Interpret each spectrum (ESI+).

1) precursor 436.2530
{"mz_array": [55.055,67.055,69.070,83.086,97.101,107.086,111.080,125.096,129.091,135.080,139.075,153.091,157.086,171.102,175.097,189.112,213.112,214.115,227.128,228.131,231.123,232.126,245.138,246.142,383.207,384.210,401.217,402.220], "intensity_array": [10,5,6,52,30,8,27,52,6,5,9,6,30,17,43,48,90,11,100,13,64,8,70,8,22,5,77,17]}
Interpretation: Ion formula probably C20H38NO9+. Retention time: 2.9 min.
Peak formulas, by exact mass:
401.217 C20H33O8+ loss of H2O + NH3
383.207 C20H31O7+ loss of 2 H2O + NH3
245.138 C12H21O5+ loss of C8H17NO4
231.123 C11H19O5+
227.128 C12H19O4+
213.112 C11H17O4+
189.112 C9H17O4+
175.097 C8H15O4+
171.102 C9H15O3+
157.086 C8H13O3+
153.091 C9H13O2+
139.075 C8H11O2+
135.080 C9H11O+
129.091 C7H13O2+
125.096 C8H13O+
111.080 C7H11O+
107.086 C8H11+
97.101 C7H13+
83.086 C6H11+
69.070 C5H9+
67.055 C5H7+
55.055 C4H7+

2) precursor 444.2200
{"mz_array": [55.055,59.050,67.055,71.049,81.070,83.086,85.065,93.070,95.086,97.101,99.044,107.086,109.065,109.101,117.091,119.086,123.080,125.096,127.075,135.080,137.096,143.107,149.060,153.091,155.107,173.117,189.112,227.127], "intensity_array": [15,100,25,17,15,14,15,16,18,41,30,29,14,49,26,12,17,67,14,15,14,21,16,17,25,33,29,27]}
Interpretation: Ion formula probably C19H35NNaO9+. Another ion of the same compound would help confirm this. (p = 0.72). Retention time: 2.9 min.
Peak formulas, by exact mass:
227.127 C12H19O4+
189.112 C9H17O4+
173.117 C9H17O3+
155.107 C9H15O2+
153.091 C9H13O2+
149.060 C9H9O2+
143.107 C8H15O2+
137.096 C9H13O+
135.080 C9H11O+
127.075 C7H11O2+
125.096 C8H13O+
123.080 C8H11O+
119.086 C9H11+
117.091 C6H13O2+
109.101 C8H13+
109.065 C7H9O+
107.086 C8H11+
99.044 C5H7O2+
97.101 C7H13+
95.086 C7H11+
93.070 C7H9+
85.065 C5H9O+
83.086 C6H11+
81.070 C6H9+
71.049 C4H7O+
67.055 C5H7+
59.050 C3H7O+
55.055 C4H7+

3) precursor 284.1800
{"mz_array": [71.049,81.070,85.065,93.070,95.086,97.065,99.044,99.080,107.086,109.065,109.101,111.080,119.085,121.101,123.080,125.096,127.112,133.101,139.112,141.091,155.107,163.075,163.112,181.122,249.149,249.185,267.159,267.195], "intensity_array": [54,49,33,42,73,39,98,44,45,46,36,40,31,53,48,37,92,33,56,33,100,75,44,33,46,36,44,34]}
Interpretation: Small ions: 133.101 C10H13+, 121.101 C9H13+, 119.085 C9H11+, 109.101 C8H13+, 107.086 C8H11+, 95.086 C7H11+, 93.070 C7H9+, 81.070 C6H9+, 71.049 C4H7O+. Formula: undetermined. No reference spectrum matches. Retention time: 2.9 min.

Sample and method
Organism or sample type: Homo sapiens
Acquired on: Q Exactive
Study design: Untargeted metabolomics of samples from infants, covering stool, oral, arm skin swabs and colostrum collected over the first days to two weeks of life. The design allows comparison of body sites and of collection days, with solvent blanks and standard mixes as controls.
Time: day 4
Material: arm skin swab
Method: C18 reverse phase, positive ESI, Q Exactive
Extract: ethanol-water (9:1)
Tags: SEED, untargeted metabolomics, fecal
